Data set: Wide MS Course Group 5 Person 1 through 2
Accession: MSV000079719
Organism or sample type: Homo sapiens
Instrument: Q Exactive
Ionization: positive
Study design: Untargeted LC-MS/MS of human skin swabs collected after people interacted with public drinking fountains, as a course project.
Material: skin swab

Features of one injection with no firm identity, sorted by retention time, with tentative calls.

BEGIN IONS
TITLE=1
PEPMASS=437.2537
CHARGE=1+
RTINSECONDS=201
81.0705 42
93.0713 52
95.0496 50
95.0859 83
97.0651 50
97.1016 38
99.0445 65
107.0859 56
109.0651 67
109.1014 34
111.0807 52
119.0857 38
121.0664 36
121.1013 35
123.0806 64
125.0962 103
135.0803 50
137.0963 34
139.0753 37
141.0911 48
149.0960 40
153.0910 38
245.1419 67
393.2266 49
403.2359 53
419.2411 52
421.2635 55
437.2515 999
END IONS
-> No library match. Formula candidates: C24H37O7+ (80% of fragment height). The first would be C24H36O7 as [M+H]+. Assuming C24H37O7+: assigned ions: 419.2411 C24H35O6+, 393.2266 C22H33O6+, 153.0910 C9H13O2+, 149.0960 C10H13O+, 141.0911 C8H13O2+, 139.0753 C8H11O2+, 137.0963 C9H13O+, 135.0803 C9H11O+, 121.1013 C9H13+, 119.0857 C9H11+, 111.0807 C7H11O+, 109.1014 C8H13+, 109.0651 C7H9O+, 107.0859 C8H11+, 99.0445 C5H7O2+, 97.1016 C7H13+, 97.0651 C6H9O+, 95.0859 C7H11+, 95.0496 C6H7O+, 81.0705 C6H9+.

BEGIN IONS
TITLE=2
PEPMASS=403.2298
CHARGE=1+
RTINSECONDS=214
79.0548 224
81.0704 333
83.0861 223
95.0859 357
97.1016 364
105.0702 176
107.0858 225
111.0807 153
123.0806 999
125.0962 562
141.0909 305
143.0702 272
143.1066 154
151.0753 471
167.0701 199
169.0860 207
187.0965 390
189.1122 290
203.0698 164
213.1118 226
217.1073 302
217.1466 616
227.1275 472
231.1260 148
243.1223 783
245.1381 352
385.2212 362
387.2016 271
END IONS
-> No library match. No formula scored well. Mass differences fit H2O to 385.2212. Small ions: 111.0807 C7H11O+, 107.0858 C8H11+, 105.0702 C8H9+, 97.1016 C7H13+, 95.0859 C7H11+, 83.0861 C6H11+, 81.0704 C6H9+, 79.0548 C6H7+.

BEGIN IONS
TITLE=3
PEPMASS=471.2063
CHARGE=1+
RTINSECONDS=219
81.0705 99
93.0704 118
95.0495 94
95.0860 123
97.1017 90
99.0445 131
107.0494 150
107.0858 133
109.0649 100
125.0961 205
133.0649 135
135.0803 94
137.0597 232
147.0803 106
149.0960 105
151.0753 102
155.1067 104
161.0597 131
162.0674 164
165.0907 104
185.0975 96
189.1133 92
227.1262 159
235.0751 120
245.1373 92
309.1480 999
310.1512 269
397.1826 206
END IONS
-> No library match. No formula scored well. Small ions: 155.1067 C9H15O2+, 109.0649 C7H9O+, 107.0858 C8H11+, 107.0494 C7H7O+, 99.0445 C5H7O2+, 97.1017 C7H13+, 95.0860 C7H11+, 95.0495 C6H7O+, 93.0704 C7H9+, 81.0705 C6H9+.

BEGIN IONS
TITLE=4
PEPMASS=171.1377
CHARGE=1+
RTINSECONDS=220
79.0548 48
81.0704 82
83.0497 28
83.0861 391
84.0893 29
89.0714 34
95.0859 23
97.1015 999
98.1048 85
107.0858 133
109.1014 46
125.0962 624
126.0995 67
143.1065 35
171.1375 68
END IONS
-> Tentatively the lipid FA 8:1 ethyl ester (C10H18O2, [M+H]+).
Annotated peaks: 171.1375: C10H19O2+ precursor; 109.1014: C8H13+ (C2H6O2 lost); 107.0858: C8H11+ (C2H8O2 lost); 97.1015: C7H13+ (C3H6O2 lost); 83.0861: C6H11+ (C4H8O2 lost); 81.0704: C6H9+ (C4H10O2 lost); 79.0548: C6H7+ (C4H12O2 lost)

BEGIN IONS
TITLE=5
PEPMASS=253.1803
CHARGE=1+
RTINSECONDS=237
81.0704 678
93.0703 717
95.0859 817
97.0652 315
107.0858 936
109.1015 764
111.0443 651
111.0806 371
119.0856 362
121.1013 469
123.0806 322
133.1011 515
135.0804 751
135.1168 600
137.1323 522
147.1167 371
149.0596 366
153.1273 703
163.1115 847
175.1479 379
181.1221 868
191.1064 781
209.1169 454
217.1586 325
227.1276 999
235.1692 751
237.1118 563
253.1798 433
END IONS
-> The ion is C15H25O3+.
Annotated peaks: 253.1798: C15H25O3+ precursor; 235.1692: C15H23O2+ (H2O lost); 217.1586: C15H21O+ (2 H2O lost); 209.1169: C12H17O3+ (C3H8 lost); 191.1064: C12H15O2+ (C3H10O lost); 181.1221: C11H17O2+ (C4H8O lost); 175.1479: C13H19+ (C2H6O3 lost); 163.1115: C11H15O+ (C4H10O2 lost); 153.1273: C10H17O+; 147.1167: C11H15+; 137.1323: C10H17+; 135.1168: C10H15+; 135.0804: C9H11O+; 133.1011: C10H13+; 121.1013: C9H13+; 119.0856: C9H11+; 111.0806: C7H11O+; 111.0443: C6H7O2+; 109.1015: C8H13+; 107.0858: C8H11+; 97.0652: C6H9O+; 95.0859: C7H11+; 93.0703: C7H9+; 81.0704: C6H9+

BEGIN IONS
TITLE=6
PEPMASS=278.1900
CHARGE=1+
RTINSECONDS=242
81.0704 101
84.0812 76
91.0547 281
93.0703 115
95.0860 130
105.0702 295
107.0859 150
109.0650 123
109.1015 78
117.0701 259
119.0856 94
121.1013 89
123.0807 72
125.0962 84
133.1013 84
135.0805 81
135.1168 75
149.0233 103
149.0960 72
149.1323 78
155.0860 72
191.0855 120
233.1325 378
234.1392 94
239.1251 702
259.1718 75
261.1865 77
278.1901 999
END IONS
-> Tentative composition C20H24N+.
Annotated peaks: 278.1901: C20H24N+ precursor; 233.1325: C18H17+ (C2H7N lost); 191.0855: C15H11+ (C5H13N lost); 155.0860: C12H11+; 149.1323: C11H17+; 135.1168: C10H15+; 133.1013: C10H13+; 121.1013: C9H13+; 119.0856: C9H11+; 117.0701: C9H9+; 109.1015: C8H13+; 107.0859: C8H11+; 105.0702: C8H9+; 95.0860: C7H11+; 93.0703: C7H9+; 91.0547: C7H7+; 84.0812: C5H10N+; 81.0704: C6H9+

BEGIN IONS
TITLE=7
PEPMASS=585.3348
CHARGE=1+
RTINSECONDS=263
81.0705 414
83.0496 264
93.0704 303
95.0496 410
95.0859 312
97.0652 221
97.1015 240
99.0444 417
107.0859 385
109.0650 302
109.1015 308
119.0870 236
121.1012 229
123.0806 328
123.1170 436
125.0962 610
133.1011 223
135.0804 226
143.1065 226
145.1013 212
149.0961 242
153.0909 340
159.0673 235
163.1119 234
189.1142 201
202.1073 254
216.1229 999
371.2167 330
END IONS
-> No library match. No formula scored well. Small ions: 163.1119 C11H15O+, 149.0961 C10H13O+, 145.1013 C11H13+, 133.1011 C10H13+, 123.1170 C9H15+, 121.1012 C9H13+, 109.1015 C8H13+, 109.0650 C7H9O+, 107.0859 C8H11+, 99.0444 C5H7O2+, 97.1015 C7H13+, 97.0652 C6H9O+, 95.0859 C7H11+, 95.0496 C6H7O+, 93.0704 C7H9+, 83.0496 C5H7O+, 81.0705 C6H9+.

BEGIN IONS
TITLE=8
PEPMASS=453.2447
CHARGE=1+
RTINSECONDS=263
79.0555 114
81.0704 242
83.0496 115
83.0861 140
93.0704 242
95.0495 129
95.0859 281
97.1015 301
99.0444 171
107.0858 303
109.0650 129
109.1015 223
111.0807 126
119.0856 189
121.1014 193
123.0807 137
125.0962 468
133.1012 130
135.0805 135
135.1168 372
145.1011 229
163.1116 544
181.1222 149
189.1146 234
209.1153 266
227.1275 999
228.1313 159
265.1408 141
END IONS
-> Tentative composition C22H38NaO8+. Another ion of the same compound would help confirm this.
Annotated peaks: 265.1408: C13H22NaO4+; 227.1275: C12H19O4+; 209.1153: C10H18NaO3+; 181.1222: C11H17O2+; 163.1116: C11H15O+; 145.1011: C11H13+; 135.1168: C10H15+; 135.0805: C9H11O+; 133.1012: C10H13+; 121.1014: C9H13+; 119.0856: C9H11+; 111.0807: C7H11O+; 109.1015: C8H13+; 109.0650: C7H9O+; 107.0858: C8H11+; 99.0444: C5H7O2+; 97.1015: C7H13+; 95.0859: C7H11+; 95.0495: C6H7O+; 93.0704: C7H9+; 83.0861: C6H11+; 83.0496: C5H7O+; 81.0704: C6H9+
